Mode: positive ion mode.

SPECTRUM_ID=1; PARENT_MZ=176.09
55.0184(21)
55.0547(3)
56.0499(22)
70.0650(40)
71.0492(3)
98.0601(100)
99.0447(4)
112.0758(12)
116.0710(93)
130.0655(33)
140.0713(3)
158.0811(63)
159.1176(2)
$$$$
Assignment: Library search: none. Formula: undetermined. By mass alone: 158.0811 C7H12NO3+, 112.0758 C6H10NO+, 98.0601 C5H8NO+, 70.0650 C4H8N+. Eluted at 9.1 min.

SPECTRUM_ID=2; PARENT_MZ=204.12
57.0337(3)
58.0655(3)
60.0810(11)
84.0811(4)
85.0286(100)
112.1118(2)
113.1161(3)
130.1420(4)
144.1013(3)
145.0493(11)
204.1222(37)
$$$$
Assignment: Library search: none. Formula: undetermined. By mass alone: 60.0810 C3H10N+. Eluted at 9.1 min.

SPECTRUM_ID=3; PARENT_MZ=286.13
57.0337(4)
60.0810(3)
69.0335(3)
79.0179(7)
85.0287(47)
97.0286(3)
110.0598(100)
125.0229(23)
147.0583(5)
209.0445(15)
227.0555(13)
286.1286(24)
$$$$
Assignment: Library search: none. Formula: undetermined. By mass alone: 125.0229 C6H5O3+, 110.0598 C6H8NO+, 85.0287 C4H5O2+, 79.0179 C5H3O+. Eluted at 9.2 min.

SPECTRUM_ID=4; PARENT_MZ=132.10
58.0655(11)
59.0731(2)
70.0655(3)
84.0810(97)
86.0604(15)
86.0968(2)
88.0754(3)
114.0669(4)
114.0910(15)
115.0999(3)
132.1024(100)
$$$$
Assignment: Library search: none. Formula: undetermined. By mass alone: 114.0910 C6H12NO+, 86.0604 C4H8NO+, 58.0655 C3H8N+. Eluted at 9.2 min.

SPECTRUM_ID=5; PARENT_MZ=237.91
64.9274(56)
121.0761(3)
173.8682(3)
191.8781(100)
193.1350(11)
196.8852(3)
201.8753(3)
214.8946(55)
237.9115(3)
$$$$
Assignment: Reads as inorganic or metal-containing ion. Estimated probability 0.80. Eluted at 9.2 min.

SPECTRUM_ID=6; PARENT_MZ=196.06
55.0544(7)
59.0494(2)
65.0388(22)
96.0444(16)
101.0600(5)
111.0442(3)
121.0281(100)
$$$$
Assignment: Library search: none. Formula: undetermined. By mass alone: 121.0281 C7H5O2+, 101.0600 C5H9O2+, 96.0444 C5H6NO+, 65.0388 C5H5+, 55.0544 C4H7+. Eluted at 9.2 min.

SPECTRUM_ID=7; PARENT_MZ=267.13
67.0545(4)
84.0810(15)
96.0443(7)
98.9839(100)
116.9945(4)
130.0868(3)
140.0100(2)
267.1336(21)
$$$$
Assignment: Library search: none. Formula: undetermined. By mass alone: 96.0443 C5H6NO+, 84.0810 C5H10N+. Eluted at 9.2 min.

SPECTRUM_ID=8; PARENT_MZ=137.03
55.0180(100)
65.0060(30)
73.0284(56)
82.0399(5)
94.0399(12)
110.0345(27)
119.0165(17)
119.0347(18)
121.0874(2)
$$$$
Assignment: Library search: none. Formula: undetermined. Eluted at 9.2 min.

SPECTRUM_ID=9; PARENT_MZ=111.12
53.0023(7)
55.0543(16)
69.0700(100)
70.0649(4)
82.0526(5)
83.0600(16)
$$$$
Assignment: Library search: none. Formula: undetermined. Eluted at 9.2 min.

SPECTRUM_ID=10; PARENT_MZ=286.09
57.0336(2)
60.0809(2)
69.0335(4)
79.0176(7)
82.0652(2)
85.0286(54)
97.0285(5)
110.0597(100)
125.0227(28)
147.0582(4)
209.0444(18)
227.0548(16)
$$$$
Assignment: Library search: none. Formula: undetermined. By mass alone: 110.0597 C6H8NO+, 97.0285 C5H5O2+, 85.0286 C4H5O2+, 79.0176 C5H3O+. Eluted at 9.2 min.

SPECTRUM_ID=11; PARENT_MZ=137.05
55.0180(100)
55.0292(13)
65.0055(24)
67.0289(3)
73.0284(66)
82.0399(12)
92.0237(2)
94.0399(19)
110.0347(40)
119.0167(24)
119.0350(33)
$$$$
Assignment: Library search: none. Formula: undetermined. Eluted at 9.2 min.

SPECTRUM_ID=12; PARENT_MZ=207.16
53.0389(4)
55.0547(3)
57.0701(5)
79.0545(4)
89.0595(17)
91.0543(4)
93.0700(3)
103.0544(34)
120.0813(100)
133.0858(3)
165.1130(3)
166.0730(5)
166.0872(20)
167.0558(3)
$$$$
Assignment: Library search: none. Formula: undetermined. By mass alone: 89.0595 C4H9O2+, 57.0701 C4H9+. Eluted at 9.2 min.

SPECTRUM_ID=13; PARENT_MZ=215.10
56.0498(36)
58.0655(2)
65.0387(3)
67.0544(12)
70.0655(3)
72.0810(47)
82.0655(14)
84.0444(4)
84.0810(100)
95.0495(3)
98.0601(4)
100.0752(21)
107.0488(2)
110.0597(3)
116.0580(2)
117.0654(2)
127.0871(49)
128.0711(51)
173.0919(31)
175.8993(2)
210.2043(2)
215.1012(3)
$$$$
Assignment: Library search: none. Formula: undetermined. By mass alone: 173.0919 C7H13N2O3+, 100.0752 C5H10NO+, 84.0810 C5H10N+, 72.0810 C4H10N+, 56.0498 C3H6N+. Eluted at 9.2 min.

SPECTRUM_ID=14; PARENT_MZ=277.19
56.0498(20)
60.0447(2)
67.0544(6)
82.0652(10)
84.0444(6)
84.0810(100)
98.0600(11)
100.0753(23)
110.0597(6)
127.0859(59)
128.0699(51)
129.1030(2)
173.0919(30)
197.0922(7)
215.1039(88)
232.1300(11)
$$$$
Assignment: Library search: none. Formula: undetermined. By mass alone: 110.0597 C6H8NO+, 100.0753 C5H10NO+, 98.0600 C5H8NO+, 84.0810 C5H10N+, 84.0444 C4H6NO+, 82.0652 C5H8N+, 67.0544 C5H7+, 56.0498 C3H6N+. Eluted at 9.2 min.

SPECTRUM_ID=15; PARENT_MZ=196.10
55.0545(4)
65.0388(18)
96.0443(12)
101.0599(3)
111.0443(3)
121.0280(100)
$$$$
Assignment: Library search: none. Formula: undetermined. Eluted at 9.2 min.

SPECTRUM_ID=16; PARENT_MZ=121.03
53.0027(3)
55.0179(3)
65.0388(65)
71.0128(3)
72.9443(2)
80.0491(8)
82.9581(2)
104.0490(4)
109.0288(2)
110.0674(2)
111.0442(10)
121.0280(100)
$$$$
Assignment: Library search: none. Formula: undetermined. By mass alone: 65.0388 C5H5+. Eluted at 9.2 min.

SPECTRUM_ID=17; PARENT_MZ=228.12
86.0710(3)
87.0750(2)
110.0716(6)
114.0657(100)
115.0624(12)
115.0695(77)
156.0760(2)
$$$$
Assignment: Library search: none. Formula: undetermined. Eluted at 9.2 min.

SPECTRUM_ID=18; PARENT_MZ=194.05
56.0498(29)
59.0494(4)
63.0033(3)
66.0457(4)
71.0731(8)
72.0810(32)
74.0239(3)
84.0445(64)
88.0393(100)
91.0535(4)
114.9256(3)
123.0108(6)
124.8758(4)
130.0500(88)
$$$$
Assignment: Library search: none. Formula: undetermined. By mass alone: 130.0500 C5H8NO3+, 88.0393 C3H6NO2+, 84.0445 C4H6NO+, 72.0810 C4H10N+, 56.0498 C3H6N+. Eluted at 9.2 min.

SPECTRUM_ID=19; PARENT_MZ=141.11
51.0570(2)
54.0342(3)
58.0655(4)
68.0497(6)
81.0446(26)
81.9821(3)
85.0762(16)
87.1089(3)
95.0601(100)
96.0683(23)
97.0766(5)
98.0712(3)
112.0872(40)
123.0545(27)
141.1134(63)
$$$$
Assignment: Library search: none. Formula: undetermined. Eluted at 9.3 min.

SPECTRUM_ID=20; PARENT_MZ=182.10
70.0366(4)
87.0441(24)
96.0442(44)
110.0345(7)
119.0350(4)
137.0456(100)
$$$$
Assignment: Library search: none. Formula: undetermined. Eluted at 9.3 min.

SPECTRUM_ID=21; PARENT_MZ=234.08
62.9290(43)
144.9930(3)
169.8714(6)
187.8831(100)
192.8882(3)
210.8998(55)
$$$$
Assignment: Reads as inorganic or metal-containing ion. Estimated probability 0.80. Eluted at 9.3 min.

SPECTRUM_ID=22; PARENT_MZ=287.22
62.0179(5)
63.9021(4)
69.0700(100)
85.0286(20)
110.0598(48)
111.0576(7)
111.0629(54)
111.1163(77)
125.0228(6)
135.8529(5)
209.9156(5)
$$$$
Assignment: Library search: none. Formula: undetermined. By mass alone: 85.0286 C4H5O2+, 69.0700 C5H9+. Eluted at 9.3 min.

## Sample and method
Organism: Homo sapiens
Mass spectrometer: Q Exactive
Study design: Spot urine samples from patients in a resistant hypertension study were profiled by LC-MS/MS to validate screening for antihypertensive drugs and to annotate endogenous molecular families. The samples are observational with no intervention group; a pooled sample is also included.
Material: urine
Clinical group: resistant hypertension patients
Extract: chloroform/methanol/water (1:3:1)
Method: pHILIC, Q Exactive, positive mode MS/MS
Smoking: ExSmoker
Dataset: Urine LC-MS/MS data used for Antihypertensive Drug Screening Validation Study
